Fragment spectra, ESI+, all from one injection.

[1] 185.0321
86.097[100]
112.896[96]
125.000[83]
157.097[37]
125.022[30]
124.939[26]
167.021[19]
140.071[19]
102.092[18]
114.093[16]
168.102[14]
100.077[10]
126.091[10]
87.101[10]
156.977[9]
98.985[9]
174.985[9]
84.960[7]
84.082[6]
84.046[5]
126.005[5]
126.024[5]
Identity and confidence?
Neutral losses: H2O to 167.021. Retention time: 19 s.

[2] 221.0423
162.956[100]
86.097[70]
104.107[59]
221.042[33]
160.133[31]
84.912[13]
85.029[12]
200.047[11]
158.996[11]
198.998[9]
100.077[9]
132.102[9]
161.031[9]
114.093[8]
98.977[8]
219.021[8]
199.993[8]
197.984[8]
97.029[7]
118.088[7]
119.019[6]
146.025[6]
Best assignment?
By mass alone: 97.029 C5H5O2+, 85.029 C4H5O2+. Retention time: 21 s.

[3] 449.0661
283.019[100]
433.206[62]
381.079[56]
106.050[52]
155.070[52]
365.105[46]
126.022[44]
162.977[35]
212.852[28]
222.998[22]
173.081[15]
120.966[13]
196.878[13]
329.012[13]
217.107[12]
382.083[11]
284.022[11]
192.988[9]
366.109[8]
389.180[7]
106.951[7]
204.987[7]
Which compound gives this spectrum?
By mass alone: 106.050 C3H8NO3+. Retention time: 21 s.

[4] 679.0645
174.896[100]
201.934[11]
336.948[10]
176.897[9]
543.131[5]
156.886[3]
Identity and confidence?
Likely inorganic or metal-containing ion. Retention time: 22 s.

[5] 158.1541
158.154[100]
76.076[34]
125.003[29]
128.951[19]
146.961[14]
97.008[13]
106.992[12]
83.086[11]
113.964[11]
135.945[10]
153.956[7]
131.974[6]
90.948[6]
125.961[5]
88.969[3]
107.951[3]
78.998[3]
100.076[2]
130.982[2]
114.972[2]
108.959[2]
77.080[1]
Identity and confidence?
C9H20NO+; most likely C9H19NO as [M+H]+. No structure assigned. Retention time: 33 s.

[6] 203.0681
85.029[100] <C4H5O2+>
145.049[17]
199.990[12]
132.102[9]
86.097[7]
181.979[7]
187.053[6]
102.092[6]
179.990[5]
97.030[5]
111.045[5] <C6H7O2+ loss of C6H4O>
126.056[4]
203.070[4] <C12H11O3+ precursor>
84.046[3]
138.057[3]
144.104[3]
101.061[3]
129.056[3]
187.089[3]
83.050[2]
What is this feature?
C12H11O3+; most likely C12H10O3 as [M+H]+. No structure assigned. Retention time: 40 s.

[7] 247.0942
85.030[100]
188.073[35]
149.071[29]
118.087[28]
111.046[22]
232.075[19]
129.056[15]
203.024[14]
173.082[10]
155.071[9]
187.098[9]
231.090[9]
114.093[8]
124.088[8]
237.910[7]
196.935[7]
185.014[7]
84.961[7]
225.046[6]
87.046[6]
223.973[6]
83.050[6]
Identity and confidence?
By mass alone: 129.056 C6H9O3+, 118.087 C5H12NO2+. Retention time: 75 s.

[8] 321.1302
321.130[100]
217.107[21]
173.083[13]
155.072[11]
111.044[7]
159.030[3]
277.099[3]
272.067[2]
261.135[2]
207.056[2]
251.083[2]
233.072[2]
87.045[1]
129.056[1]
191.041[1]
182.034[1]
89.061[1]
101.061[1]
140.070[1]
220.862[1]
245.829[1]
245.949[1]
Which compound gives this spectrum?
By mass alone: 129.056 C6H9O3+, 111.044 C6H7O2+. Retention time: 82 s.

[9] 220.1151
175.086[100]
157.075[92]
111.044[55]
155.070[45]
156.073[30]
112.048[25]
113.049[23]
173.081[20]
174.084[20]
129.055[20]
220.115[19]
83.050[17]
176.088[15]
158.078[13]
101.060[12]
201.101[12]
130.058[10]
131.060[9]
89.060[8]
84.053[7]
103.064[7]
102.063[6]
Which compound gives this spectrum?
No confident match or formula. Retention time: 146 s.

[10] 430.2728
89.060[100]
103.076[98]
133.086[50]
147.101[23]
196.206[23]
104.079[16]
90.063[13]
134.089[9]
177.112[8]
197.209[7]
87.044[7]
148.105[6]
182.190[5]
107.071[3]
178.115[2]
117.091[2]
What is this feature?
Likely nonaethylene glycol monomethyl ether, COCCOCCOCCOCCOCCOCCOCCOCCOCCO (C19H40O10, [M+H]+). Class: Organooxygen compounds. What was isolated is the M+1 isotope of that ion. Retention time: 152 s.

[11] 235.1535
103.076[100] <C5H11O2+>
217.107[38]
155.070[37]
173.081[34]
193.097[33]
111.044[21] <C6H7O2+>
218.114[14]
147.102[12] <C7H15O3+ loss of C4H8O2>
213.926[10]
101.061[10]
149.073[9]
89.060[9] <C4H9O2+>
214.086[8]
163.028[8]
129.055[8] <C6H9O3+>
174.087[8]
104.080[7]
156.076[6]
183.057[5]
83.051[5]
121.078[5]
219.080[4]
Which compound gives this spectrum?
Ion formula probably C11H23O5+. This ion alone may not settle the call. Retention time: 196 s.

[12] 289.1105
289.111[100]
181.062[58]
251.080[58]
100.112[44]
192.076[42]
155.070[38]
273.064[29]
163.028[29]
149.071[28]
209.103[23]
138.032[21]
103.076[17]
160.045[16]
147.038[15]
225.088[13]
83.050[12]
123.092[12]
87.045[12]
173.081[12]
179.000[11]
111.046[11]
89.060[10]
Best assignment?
By mass alone: 123.092 C7H11N2+, 103.076 C5H11O2+, 89.060 C4H9O2+, 83.050 C5H7O+. Often a marker: 89.060 (polyethylene glycol unit); isomers are possible. Retention time: 212 s.

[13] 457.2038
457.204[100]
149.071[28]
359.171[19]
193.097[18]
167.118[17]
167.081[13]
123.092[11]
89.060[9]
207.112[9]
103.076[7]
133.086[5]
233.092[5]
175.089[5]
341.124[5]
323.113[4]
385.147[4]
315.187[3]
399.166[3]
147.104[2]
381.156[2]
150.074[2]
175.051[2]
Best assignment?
The ion is C20H34NaO10+. This ion alone may not settle the call. Retention time: 218 s.

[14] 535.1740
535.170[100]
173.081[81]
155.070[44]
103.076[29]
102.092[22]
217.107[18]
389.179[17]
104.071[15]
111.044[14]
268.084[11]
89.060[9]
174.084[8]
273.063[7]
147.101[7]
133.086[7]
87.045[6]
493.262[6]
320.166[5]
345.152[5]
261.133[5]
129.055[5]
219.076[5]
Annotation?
Candidate ion formulas, none certain: C25H31N2O9S+, score 0.09. By mass alone: 104.071 C4H10NO2+, 103.076 C5H11O2+, 102.092 C5H12NO+, 89.060 C4H9O2+, 87.045 C4H7O2+. Retention time: 241 s.

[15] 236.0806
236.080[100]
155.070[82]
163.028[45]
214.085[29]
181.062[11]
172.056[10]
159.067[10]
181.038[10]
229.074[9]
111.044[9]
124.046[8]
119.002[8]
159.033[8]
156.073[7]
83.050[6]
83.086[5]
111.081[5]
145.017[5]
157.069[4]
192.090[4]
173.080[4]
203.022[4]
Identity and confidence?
By mass alone: 111.044 C6H7O2+, 83.086 C6H11+, 83.050 C5H7O+. Retention time: 243 s.

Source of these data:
Organism or sample type: Homo sapiens
Acquired on: Q Exactive
Study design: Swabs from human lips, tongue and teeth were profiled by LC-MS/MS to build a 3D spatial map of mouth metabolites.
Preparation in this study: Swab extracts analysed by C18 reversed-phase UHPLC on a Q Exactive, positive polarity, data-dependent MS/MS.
Method: C18 RP-UHPLC, Q Exactive, positive mode
Material: mouth swab
Data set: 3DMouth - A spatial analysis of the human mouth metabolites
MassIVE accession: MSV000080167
